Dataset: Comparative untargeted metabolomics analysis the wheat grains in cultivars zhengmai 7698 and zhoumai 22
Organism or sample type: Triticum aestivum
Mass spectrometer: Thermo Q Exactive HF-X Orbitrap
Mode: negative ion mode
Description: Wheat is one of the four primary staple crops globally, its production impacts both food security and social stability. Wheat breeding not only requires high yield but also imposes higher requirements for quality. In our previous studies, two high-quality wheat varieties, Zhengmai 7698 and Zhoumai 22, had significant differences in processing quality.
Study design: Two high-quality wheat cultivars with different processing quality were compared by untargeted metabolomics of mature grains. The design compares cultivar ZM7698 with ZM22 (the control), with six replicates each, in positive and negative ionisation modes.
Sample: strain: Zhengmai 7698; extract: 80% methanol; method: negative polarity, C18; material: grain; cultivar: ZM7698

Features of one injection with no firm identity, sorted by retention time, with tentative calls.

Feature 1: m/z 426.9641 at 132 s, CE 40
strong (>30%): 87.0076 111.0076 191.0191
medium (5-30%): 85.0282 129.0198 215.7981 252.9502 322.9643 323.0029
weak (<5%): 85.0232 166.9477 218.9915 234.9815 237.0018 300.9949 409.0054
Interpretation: No formula scored well. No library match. The spectrum may be mixed.

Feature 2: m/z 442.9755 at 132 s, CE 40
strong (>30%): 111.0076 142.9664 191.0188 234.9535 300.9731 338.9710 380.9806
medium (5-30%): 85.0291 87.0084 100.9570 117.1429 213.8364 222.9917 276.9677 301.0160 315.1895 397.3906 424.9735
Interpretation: No formula scored well. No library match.

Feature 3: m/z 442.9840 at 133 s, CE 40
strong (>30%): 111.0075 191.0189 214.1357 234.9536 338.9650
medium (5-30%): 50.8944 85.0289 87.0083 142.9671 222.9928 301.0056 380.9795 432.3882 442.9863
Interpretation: No formula scored well. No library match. The spectrum may be mixed.

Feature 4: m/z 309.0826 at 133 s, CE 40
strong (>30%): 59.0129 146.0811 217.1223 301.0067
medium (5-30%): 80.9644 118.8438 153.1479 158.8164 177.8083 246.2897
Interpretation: No formula scored well. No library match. The spectrum may be mixed.

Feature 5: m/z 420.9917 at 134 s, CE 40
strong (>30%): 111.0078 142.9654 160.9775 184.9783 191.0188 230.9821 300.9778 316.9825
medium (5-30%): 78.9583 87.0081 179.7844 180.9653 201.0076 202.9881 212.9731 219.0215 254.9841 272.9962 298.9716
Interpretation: No formula scored well. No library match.

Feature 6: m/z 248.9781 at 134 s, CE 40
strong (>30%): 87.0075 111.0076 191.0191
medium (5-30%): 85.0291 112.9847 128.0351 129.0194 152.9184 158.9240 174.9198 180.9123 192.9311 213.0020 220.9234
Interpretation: Reads as inorganic or metal-containing ion. This scan alone may not settle the call. Estimated probability 0.78.

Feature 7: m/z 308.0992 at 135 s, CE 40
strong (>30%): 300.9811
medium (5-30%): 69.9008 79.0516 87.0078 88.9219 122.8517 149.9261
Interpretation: Tentative composition C11H18NO9-. This scan alone may not settle the call. Much of the strong signal is not assigned to this ion.

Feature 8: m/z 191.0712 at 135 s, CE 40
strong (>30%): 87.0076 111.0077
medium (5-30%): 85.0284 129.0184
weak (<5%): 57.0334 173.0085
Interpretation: Ranked ion formulas (unconfirmed): C11H11O3-, score 0.96. The first would be C11H12O3 as [M-H]-. If C11H11O3-: main product ions: 111.0077 C5H3O3-, 87.0076 C3H3O3-, 85.0284 C4H5O2-, 57.0334 C3H5O-. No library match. The spectrum may be mixed.

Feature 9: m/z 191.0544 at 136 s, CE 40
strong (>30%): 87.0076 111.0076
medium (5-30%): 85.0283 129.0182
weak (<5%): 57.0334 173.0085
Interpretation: No formula scored well. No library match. The spectrum may be mixed.

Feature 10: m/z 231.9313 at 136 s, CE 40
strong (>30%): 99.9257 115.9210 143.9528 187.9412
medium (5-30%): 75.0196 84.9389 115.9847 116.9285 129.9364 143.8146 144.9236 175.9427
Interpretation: Reads as inorganic or metal-containing ion. Estimated probability 0.80.

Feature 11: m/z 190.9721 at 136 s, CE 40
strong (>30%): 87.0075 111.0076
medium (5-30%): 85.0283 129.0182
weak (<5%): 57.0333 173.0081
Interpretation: No formula scored well. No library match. The spectrum may be mixed.

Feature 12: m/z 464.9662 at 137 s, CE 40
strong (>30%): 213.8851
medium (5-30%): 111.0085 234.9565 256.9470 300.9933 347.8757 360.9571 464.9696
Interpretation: Reads as inorganic or metal-containing ion. Estimated probability 0.65.

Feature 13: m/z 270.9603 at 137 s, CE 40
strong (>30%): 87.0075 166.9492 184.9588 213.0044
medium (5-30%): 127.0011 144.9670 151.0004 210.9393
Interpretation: Precursor loses C3H2O3 to 184.9588. No formula scored well. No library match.

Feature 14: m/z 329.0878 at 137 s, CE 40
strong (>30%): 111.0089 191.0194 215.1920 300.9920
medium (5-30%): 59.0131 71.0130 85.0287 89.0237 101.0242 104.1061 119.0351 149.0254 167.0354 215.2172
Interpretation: Tentative composition C14H17O9-. This scan alone may not settle the call.

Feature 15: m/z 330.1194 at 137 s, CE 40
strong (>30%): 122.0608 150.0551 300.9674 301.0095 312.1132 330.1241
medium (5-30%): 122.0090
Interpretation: Precursor loses C6H12O6 to 150.0551. No formula scored well. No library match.

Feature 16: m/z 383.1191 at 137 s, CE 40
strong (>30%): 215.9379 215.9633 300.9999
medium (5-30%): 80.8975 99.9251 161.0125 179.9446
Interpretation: Tentative composition C14H23O12-. Another ion of the same compound would help confirm this. Much of the strong signal is not assigned to this ion.

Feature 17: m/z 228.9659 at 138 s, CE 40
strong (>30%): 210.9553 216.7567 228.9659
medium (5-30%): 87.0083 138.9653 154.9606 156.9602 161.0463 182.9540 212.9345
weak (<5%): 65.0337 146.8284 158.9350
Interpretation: Reads as inorganic or metal-containing ion. Estimated probability 0.80. The spectrum may be mixed.

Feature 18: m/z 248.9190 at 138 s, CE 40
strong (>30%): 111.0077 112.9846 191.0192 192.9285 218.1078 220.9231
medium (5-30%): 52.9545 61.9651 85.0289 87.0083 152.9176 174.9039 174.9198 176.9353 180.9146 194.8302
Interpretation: Reads as inorganic or metal-containing ion. This scan alone may not settle the call. Estimated probability 0.78. The spectrum may be mixed.

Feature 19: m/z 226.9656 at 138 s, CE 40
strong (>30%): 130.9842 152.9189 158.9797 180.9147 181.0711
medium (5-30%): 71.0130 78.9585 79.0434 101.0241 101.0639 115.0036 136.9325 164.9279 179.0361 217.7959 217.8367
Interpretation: Reads as inorganic or metal-containing ion. This scan alone may not settle the call. Estimated probability 0.78. The spectrum may be mixed.
